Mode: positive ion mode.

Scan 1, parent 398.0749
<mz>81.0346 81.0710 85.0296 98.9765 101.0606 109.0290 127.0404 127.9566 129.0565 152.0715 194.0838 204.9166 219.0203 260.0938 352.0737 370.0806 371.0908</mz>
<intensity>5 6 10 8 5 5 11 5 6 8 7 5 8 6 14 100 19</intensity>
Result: Precursor loses CO to 370.0806. Small ions: 152.0715 C8H10NO2+, 109.0290 C6H5O2+. Tentative formulas, best first: C15H19F2KN3O3S+ 0.44. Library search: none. RT 1.1 min.

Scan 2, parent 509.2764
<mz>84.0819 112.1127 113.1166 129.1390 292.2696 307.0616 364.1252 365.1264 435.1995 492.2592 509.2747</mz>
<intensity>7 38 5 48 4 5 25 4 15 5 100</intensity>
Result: Small ions: 129.1390 C7H17N2+, 112.1127 C7H14N+. Formula: undetermined. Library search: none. RT 1.4 min.

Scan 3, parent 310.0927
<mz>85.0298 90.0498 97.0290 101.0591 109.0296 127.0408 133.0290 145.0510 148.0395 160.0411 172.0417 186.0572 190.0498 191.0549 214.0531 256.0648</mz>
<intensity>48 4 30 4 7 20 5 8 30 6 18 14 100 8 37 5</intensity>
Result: Best ion formula, uncertain: C14H16NO7+. This ion alone may not settle the call. RT 1.5 min.
Assigned peaks: 97.0290 C5H5O2+; 109.0296 C6H5O2+; 133.0290 C8H5O2+ (C6H11NO5 lost); 145.0510 C6H9O4+ (C8H7NO3 lost); 148.0395 C8H6NO2+ (C6H10O5 lost); 190.0498 C10H8NO3+ (C4H8O4 lost)

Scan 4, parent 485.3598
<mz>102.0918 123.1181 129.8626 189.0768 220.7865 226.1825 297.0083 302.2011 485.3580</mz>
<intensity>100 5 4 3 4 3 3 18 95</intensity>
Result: Likely CC1(C)CC(OC(=O)CCC(=O)OC2CC(C)(C)N(CCO)C(C)(C)C2)CC(C)(C)N1CCO (C26H48N2O6, [M+H]+). RT 1.6 min.
Assigned peaks: 102.0918 C5H12NO+; 123.1181 C9H15+; 485.3580 C26H49N2O6+ precursor
Candidates for C26H48N2O6 [M+H]+, with the chance of each: CC1(C)CC(OC(=O)CCC(=O)OC2CC(C)(C)N(CCO)C(C)(C)C2)CC(C)(C)N1CCO 70%; CCON1C(C)(C)CC(OC(=O)CCC(=O)OC2CC(C)(C)N(OCC)C(C)(C)C2)CC1(C)C 4%; other 26%

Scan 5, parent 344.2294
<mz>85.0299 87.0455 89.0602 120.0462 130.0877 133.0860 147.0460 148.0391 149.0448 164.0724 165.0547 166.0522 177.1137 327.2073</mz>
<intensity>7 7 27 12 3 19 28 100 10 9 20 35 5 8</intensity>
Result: Best ion formula, uncertain: C14H34NO8+. A better scan would help confirm this. RT 1.7 min.

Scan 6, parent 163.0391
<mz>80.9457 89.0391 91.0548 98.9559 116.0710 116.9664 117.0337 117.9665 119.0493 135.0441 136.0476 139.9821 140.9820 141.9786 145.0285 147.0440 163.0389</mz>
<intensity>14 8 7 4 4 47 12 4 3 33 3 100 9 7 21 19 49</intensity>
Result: Best ion formula, uncertain: C9H7O3+. May be an in-source fragment. Some main peaks are unassigned, so the spectrum may be mixed. RT 1.7 min.

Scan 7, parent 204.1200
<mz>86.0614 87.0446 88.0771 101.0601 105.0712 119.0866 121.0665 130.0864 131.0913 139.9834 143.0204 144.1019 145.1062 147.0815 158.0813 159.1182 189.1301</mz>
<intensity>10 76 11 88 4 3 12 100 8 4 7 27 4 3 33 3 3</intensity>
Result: Formula: undetermined. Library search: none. RT 1.9 min.

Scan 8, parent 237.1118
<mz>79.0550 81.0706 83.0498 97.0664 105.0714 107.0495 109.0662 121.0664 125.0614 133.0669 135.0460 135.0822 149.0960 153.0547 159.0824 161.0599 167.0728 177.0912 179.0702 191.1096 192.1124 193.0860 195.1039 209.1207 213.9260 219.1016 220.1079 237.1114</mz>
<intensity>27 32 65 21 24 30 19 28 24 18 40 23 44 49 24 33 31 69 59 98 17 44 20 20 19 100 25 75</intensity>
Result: Precursor loses H2O to 219.1016, C2H4O2 to 177.0912. Small ions: 107.0495 C7H7O+, 83.0498 C5H7O+, 81.0706 C6H9+, 79.0550 C6H7+. Formula: undetermined. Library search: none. RT 2.1 min.

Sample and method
Sample origin: Zea mays
Instrument: Q-Exactive
This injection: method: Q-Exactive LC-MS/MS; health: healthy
Project: 3D-Maize I
Tags: Maize, Metabolomics, LC-MS/MS
Repository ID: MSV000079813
